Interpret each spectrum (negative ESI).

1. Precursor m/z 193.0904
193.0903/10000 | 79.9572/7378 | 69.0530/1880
Ion C8H17O3S-, likely [M-H]- of C8H18O3S; structure open. Likely class: Organic sulfonic acids and derivatives.
Candidates for C8H18O3S [M-H]-, with the chance of each: octane-1-sulfonic acid, CCCCCCCCS(=O)(=O)O: 0.49; 2-methylheptane-1-sulfonic acid, CCCCCC(C)CS(=O)(=O)O: 0.05; 5-methylheptane-1-sulfonic acid, CCC(C)CCCCS(=O)(=O)O: 0.03; none of these: 0.43

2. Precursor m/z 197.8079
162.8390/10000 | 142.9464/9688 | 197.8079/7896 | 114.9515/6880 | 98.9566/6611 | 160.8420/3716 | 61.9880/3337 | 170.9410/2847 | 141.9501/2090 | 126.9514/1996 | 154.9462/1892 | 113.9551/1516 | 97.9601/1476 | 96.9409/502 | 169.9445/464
Reads as inorganic or metal-containing ion.

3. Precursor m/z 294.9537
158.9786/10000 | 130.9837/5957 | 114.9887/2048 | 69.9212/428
Reads as inorganic or metal-containing ion.

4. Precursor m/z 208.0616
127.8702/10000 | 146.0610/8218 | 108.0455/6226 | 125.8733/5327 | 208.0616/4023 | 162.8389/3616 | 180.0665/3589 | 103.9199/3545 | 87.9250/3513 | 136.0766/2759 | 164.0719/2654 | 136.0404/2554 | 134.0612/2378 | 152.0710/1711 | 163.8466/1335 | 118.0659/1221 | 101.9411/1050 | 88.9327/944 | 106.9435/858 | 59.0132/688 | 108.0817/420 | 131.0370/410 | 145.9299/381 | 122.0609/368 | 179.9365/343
Ion C10H10NO4-, likely [M-H]- of C10H11NO4; structure open.

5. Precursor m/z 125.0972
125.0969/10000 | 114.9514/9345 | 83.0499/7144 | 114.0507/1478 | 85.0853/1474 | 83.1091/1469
Ion C8H13O-, likely [M-H]- of C8H14O; structure open.

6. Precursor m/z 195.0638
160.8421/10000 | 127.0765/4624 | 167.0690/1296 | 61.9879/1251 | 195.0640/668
Losses from the precursor: CO to 167.0690.

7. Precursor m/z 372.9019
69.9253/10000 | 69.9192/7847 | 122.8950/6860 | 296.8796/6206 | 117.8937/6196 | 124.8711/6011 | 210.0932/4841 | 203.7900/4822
Reads as inorganic or metal-containing ion.

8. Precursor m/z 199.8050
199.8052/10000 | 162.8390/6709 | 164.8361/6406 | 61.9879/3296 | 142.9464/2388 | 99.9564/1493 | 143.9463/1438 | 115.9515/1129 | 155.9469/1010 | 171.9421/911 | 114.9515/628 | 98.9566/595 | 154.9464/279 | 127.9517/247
Reads as inorganic or metal-containing ion.
